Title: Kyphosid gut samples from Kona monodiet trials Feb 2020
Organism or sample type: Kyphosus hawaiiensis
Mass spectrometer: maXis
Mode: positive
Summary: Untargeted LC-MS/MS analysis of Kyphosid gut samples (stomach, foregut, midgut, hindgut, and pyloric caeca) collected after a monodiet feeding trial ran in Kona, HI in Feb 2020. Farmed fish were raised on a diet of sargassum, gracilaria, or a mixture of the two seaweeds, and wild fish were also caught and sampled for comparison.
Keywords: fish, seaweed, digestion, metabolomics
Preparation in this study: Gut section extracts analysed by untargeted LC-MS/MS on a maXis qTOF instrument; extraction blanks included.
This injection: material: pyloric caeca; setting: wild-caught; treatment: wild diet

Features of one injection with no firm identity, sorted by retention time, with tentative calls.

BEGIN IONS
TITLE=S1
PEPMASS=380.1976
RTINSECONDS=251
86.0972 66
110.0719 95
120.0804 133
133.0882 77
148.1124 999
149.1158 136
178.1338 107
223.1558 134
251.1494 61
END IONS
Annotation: Small ions: 148.1124 C10H14N+, 120.0804 C8H10N+.

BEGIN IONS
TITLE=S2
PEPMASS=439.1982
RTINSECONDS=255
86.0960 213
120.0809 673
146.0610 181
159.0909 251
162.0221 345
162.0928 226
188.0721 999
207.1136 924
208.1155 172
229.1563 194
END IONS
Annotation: Ion formula probably C23H27N4O5+.

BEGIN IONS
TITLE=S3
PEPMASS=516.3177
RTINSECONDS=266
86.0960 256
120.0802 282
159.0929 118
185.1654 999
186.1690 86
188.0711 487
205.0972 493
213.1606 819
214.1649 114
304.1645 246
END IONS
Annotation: Small ions: 120.0802 C8H10N+, 86.0960 C5H12N+. Possible markers: 120.0802 (phenylalanine immonium).

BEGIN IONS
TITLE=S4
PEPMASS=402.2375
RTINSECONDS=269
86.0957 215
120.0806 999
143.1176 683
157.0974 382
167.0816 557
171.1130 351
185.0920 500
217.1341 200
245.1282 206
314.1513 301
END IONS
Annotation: Small ions: 120.0806 C8H10N+, 86.0957 C5H12N+. Possible markers: 120.0806 (phenylalanine immonium), 86.0957 (leucine or isoleucine immonium).

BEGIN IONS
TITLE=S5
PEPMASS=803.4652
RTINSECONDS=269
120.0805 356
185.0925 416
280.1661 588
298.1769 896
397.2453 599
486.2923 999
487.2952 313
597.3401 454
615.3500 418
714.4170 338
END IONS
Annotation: Small ions: 120.0805 C8H10N+. Possible markers: 120.0805 (phenylalanine immonium).

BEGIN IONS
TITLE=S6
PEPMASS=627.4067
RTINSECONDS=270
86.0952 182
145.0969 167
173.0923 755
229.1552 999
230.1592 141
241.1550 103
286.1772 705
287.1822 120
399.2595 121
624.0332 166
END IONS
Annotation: Small ions: 145.0969 C6H13N2O2+.

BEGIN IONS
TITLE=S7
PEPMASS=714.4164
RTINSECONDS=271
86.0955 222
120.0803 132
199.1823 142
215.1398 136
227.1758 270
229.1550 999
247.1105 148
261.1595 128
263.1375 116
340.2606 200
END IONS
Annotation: Small ions: 120.0803 C8H10N+, 86.0955 C5H12N+. Possible markers: 86.0955 (leucine or isoleucine immonium).

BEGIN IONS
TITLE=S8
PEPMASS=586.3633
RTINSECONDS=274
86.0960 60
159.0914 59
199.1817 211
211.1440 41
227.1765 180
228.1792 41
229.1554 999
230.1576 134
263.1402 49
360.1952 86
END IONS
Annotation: Small ions: 159.0914 C10H11N2+, 86.0960 C5H12N+.

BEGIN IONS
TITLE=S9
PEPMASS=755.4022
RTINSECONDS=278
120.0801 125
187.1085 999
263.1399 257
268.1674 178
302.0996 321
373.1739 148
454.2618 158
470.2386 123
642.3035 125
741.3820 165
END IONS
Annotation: Small ions: 120.0801 C8H10N+.

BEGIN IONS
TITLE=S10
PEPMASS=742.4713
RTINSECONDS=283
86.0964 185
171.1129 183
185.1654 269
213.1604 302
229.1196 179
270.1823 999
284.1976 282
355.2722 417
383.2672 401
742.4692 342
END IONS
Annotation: Small ions: 86.0964 C5H12N+. Possible markers: 86.0964 (leucine or isoleucine immonium).

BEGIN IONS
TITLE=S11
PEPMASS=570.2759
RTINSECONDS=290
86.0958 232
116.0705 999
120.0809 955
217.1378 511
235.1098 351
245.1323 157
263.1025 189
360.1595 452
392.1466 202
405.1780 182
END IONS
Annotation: Small ions: 120.0809 C8H10N+, 116.0705 C5H10NO2+, 86.0958 C5H12N+. Possible markers: 120.0809 (phenylalanine immonium), 86.0958 (leucine or isoleucine immonium).

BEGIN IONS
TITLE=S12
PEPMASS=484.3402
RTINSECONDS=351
86.0947 118
104.1065 945 C5H14NO+
105.1097 62
124.9995 199 C2H6O4P+
181.0267 67
184.0733 999 C5H15NO4P+
185.0754 57
484.3401 590 C23H51NO7P+ (precursor)
END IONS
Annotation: Ion formula probably C23H51NO7P+.

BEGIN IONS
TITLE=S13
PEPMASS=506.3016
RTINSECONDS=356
86.0951 70
104.1065 446 C5H14NO+
105.1111 36
146.9825 260
164.9914 66
184.0737 120
447.2283 999 C20H41KO6P+ loss of C3H9N
448.2313 269
449.2374 39
506.3045 114 C23H50KNO6P+ (precursor)
END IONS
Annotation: Ion formula probably C23H50KNO6P+. Class: Glycerophospholipids.

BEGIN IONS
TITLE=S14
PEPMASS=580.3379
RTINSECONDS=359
104.1069 249 C5H14NO+
146.9818 35
477.2381 70 C24H39NaO6P+
521.2645 999 C26H43NaO7P+ loss of C3H9N
522.2673 308
523.2720 69
580.3369 90 C29H52NNaO7P+ (precursor)
END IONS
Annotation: Tentatively the lipid LPC 21:4 (C29H52NO7P, [M+Na]+).

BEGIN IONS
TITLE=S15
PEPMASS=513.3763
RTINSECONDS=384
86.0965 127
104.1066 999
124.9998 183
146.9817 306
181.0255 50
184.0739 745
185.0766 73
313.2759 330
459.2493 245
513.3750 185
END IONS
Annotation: Small ions: 104.1066 C5H14NO+, 86.0965 C5H12N+. Possible markers: 104.1066 (choline).
